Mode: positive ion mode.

{"spectrum_id": "S1", "precursor_mz": 327.0859, "m_z": [91.049, 93.065, 95.077, 97.094, 105.068, 107.086, 119.080, 122.024, 124.006, 125.095, 133.083, 143.153, 155.048, 255.067, 267.040, 273.187, 275.197, 283.062, 284.051, 291.199, 293.054, 293.216, 311.070, 311.172, 312.064, 313.062, 325.221, 327.085], "RelativeIntensity": [2, 1, 1, 1, 4, 1, 1, 1, 1, 1, 1, 1, 1, 2, 1, 1, 3, 4, 1, 1, 1, 2, 1, 1, 19, 4, 1, 100], "annotation": ["", "", "", "", "", "", "", "", "", "", "", "", "C11H7O+", "", "", "", "", "", "", "", "", "", "", "", "C17H12O6+•", "", "", "C18H15O6+ precursor"]}
Assignment: Tentative composition C18H15O6+. Eluted at 17.2 min.

{"spectrum_id": "S2", "precursor_mz": 448.3055, "m_z": [91.050, 105.067, 107.082, 109.094, 117.064, 119.086, 319.237, 337.252, 338.257, 339.259, 355.262, 356.268, 360.252, 412.284, 413.286, 414.296, 415.316, 430.294, 431.300], "RelativeIntensity": [2, 6, 4, 4, 2, 3, 6, 42, 9, 2, 17, 3, 4, 100, 32, 10, 2, 58, 14], "annotation": ["", "", "", "", "", "", "", "C24H33O+", "", "", "C24H35O2+ (C2H7NO3 lost)", "", "C22H34NO3+ (C4H8O2 lost)", "C26H38NO3+ (2 H2O lost)", "", "", "", "C26H40NO4+ (H2O lost)", ""]}
Assignment: Likely formula C26H41NO5 ([M+H]+, ion C26H42NO5+). Class: Steroids and steroid derivatives. Eluted at 17.2 min.
Ranked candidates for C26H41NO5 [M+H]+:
- CC(CCC(=O)NCC(=O)O)C1CCC2C3CCC4CC(=O)CCC4(C)C3CC(O)C12C (in silico), p=8%
- CC(CCC(=O)NCC(=O)O)C1CCC2C3C(O)CC4CC(=O)CCC4(C)C3CCC12C (in silico), p=4%
- not listed, p=88%

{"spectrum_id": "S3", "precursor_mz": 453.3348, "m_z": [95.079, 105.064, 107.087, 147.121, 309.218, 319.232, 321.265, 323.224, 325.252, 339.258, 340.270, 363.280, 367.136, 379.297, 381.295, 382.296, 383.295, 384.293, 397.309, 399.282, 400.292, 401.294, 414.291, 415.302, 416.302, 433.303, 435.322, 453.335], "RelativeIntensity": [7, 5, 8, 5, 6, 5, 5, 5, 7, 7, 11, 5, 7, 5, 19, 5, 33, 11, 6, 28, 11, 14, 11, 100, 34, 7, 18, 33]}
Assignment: Neutral losses: H2O to 435.322. Low-mass fragments fit 105.064 C3H9N2O2+. Eluted at 17.5 min.

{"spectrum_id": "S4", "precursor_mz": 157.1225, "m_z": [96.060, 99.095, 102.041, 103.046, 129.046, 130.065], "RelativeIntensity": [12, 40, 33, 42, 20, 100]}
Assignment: Likely formula C9H16O2 ([M+H]+, ion C9H17O2+). Some main peaks are unassigned, so the spectrum may be mixed. Eluted at 17.5 min.

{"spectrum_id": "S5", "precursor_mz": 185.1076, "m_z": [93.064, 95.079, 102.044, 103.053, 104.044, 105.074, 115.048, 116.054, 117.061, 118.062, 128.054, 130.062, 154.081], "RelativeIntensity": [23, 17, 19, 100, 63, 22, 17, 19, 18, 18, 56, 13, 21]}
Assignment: Likely formula C12H12N2 ([M+H]+, ion C12H13N2+). Some main peaks are unassigned, so the spectrum may be mixed. Eluted at 17.4 min.

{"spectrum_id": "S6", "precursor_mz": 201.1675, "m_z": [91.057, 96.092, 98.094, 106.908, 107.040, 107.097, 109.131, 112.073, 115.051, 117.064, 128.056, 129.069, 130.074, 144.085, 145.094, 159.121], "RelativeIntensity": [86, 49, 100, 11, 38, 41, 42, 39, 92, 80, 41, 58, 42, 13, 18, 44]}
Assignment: Unknown. Eluted at 17.3 min.

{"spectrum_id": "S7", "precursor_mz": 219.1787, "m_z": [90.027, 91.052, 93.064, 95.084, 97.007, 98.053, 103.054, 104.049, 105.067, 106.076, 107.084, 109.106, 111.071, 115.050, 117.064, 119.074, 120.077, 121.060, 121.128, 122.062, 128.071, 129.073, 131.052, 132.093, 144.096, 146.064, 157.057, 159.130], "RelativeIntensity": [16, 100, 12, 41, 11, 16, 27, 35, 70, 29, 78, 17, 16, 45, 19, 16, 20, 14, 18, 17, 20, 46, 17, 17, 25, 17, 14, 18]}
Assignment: No confident match or formula. Eluted at 17.2 min.

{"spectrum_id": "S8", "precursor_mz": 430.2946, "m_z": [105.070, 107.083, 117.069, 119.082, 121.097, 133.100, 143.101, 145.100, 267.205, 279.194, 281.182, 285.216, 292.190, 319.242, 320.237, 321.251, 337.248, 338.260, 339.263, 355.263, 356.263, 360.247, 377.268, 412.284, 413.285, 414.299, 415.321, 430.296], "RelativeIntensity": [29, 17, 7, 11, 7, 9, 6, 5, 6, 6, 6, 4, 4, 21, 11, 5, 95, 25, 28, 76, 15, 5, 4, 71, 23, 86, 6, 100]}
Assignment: The ion is C26H40NO4+. Eluted at 17.4 min.

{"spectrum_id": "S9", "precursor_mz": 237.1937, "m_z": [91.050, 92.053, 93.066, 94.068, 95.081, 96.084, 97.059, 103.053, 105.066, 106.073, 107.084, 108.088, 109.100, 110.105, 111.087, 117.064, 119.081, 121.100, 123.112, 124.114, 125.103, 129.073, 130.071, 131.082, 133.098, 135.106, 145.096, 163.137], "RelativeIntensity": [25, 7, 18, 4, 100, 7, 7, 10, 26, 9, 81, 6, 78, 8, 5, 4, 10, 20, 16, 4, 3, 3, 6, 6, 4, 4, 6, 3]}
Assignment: Low-mass fragments fit 109.100 C8H13+. Eluted at 17.3 min.

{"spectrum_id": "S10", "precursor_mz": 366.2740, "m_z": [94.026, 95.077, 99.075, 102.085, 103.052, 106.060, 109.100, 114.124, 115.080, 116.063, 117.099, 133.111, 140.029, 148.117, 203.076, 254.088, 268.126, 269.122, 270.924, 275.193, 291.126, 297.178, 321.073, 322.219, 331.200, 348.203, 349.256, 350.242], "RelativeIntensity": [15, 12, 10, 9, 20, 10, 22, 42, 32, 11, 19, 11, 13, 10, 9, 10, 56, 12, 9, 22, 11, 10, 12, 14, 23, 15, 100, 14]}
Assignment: Low-mass fragments fit 109.100 C8H13+. Eluted at 17.5 min.

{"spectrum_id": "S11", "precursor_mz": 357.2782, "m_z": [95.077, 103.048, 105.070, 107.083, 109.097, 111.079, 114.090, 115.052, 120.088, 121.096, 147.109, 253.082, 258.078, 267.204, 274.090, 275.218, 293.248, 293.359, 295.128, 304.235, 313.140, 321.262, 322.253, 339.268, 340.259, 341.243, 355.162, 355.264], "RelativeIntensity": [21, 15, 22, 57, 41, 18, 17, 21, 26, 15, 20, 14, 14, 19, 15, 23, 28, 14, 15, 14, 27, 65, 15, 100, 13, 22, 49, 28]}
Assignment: Neutral losses: H2O to 339.268. Low-mass fragments fit 121.096 C4H13N2O2+, 105.070 C8H9+. Eluted at 17.1 min.

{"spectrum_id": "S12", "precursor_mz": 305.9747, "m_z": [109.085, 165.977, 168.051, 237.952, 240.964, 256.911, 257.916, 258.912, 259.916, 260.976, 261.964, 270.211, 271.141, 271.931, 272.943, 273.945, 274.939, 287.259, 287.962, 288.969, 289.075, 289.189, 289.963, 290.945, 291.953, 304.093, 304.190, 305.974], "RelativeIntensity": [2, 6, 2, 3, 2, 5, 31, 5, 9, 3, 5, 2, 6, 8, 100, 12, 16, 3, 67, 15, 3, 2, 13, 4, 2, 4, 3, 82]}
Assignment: Neutral losses: H2O to 287.962. Tentative formulas, best first: C13H9BrNO3+ 0.42. Eluted at 17.0 min.

{"spectrum_id": "S13", "precursor_mz": 382.2944, "m_z": [91.051, 95.012, 95.079, 105.056, 106.037, 109.052, 126.058, 132.105, 146.074, 253.190, 264.151, 305.219, 318.267, 323.113, 336.287, 336.411, 337.292, 347.201, 349.106, 363.294, 364.249, 365.211, 365.285, 366.292, 367.225, 380.161, 380.329, 382.290], "RelativeIntensity": [10, 5, 9, 9, 6, 5, 5, 15, 7, 5, 5, 6, 7, 6, 100, 7, 26, 8, 6, 7, 9, 8, 6, 14, 8, 8, 27, 65], "annotation": ["", "C5H3O2+", "", "", "", "", "", "", "", "", "", "", "", "", "C21H38NO2+ (CH2O2 lost)", "", "", "", "", "", "", "", "", "", "", "", "", "C22H40NO4+ precursor"]}
Assignment: Tentative composition C22H40NO4+. Eluted at 17.1 min.

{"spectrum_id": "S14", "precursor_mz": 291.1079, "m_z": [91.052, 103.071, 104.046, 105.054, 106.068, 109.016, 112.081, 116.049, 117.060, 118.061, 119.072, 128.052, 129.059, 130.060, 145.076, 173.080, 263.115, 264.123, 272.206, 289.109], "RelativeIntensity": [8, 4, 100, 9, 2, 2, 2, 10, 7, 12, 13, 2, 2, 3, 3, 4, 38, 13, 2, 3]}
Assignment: Low-mass fragments fit 116.049 C8H6N+, 105.054 C4H9O3+. Eluted at 16.9 min.

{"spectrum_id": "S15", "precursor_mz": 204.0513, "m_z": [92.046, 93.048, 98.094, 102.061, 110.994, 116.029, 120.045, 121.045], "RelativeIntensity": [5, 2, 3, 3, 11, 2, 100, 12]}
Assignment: Tentative formulas, best first: C7H10NO6+ 0.19. Eluted at 17.1 min.

{"spectrum_id": "S16", "precursor_mz": 895.6069, "m_z": [321.259, 337.251, 338.255, 339.266, 340.272, 355.262, 356.263, 412.284, 413.286, 414.299, 415.302, 430.293, 431.296, 432.306, 433.310, 448.304, 449.308, 450.320, 451.323, 452.329], "RelativeIntensity": [5, 9, 4, 14, 3, 6, 5, 9, 5, 62, 20, 21, 12, 27, 7, 38, 24, 100, 29, 3], "annotation": ["", "C24H33O+", "", "C24H35O+", "", "C24H35O2+", "", "C26H38NO3+", "", "C26H40NO3+", "", "C26H40NO4+", "C23H43O7+", "", "", "C26H42NO5+", "C23H45O8+", "C26H44NO5+", "", ""]}
Assignment: Tentative composition C52H83N2O10+. Class: Steroids and steroid derivatives. Eluted at 17.4 min.

{"spectrum_id": "S17", "precursor_mz": 916.6599, "m_z": [375.916, 381.302, 384.139, 398.319, 399.289, 404.217, 408.143, 414.299, 415.305, 416.304, 432.309, 450.314, 451.414, 453.355, 467.336, 468.340, 469.339, 470.214, 471.294, 472.300, 478.110, 496.321, 512.298, 513.197, 515.267, 577.189, 784.166, 902.625], "RelativeIntensity": [9, 11, 10, 15, 11, 11, 11, 32, 47, 19, 12, 54, 17, 11, 34, 46, 26, 12, 12, 100, 9, 10, 9, 16, 10, 10, 12, 14], "annotation": ["", "C26H39NO+•", "", "", "C26H39O3+", "C21H30N3O5+", "C23H22NO6+", "C26H40NO3+", "C23H43O6+", "C28H38N3+", "C26H42NO4+", "", "C29H55O3+", "C27H49O5+", "C27H47O6+", "C25H46N3O5+", "C29H45N2O3+", "", "C25H43O8+", "", "", "", "", "", "", "", "", ""]}
Assignment: Tentative composition C52H90N3O10+. Another ion of the same compound would help confirm this. Eluted at 16.9 min.

{"spectrum_id": "S18", "precursor_mz": 912.6339, "m_z": [319.237, 337.250, 338.254, 339.266, 355.262, 356.264, 357.275, 412.280, 413.287, 414.298, 415.304, 416.307, 430.293, 431.298, 432.300, 433.305, 448.305, 449.306, 450.317, 451.320, 465.330, 466.335, 467.335, 468.355, 470.285, 897.614, 898.621, 899.624], "RelativeIntensity": [2, 14, 11, 9, 17, 9, 2, 28, 13, 49, 14, 2, 100, 49, 19, 2, 96, 49, 67, 20, 57, 31, 13, 6, 29, 27, 19, 7], "annotation": ["", "C24H33O+", "", "C24H35O+", "C24H35O2+", "", "", "", "C23H41O6+", "C26H40NO3+", "", "", "C26H40NO4+", "", "", "", "C26H42NO5+", "", "", "", "C26H45N2O5+", "C23H48NO8+", "", "C29H46N3O2+", "", "", "", ""]}
Assignment: Likely formula C26H41NO5 ([2M+NH4]+, ion C52H86N3O10+). Class: Steroids and steroid derivatives. Another ion of the same compound would help confirm this. Eluted at 17.4 min.

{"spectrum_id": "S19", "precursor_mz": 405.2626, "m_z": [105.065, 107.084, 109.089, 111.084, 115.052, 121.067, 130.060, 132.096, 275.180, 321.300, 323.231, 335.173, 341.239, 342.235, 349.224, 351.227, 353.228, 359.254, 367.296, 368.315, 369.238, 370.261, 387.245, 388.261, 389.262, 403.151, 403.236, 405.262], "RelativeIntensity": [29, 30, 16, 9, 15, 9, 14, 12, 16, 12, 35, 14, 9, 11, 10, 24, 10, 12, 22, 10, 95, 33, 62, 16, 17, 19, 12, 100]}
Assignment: Likely formula C24H36O5 ([M+H]+, ion C24H37O5+). Some main peaks are unassigned, so the spectrum may be mixed. Eluted at 17.0 min.

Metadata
Source: Bacteria (unidentified marine isolate)
Acquired on: micrOTOF-Q II
Preparation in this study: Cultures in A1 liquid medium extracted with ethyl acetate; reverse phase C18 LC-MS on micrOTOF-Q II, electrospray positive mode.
Material: bacterial culture extract
Extract: ethyl acetate
Medium: A1 liquid medium
Insecticidal activity class: C
Method: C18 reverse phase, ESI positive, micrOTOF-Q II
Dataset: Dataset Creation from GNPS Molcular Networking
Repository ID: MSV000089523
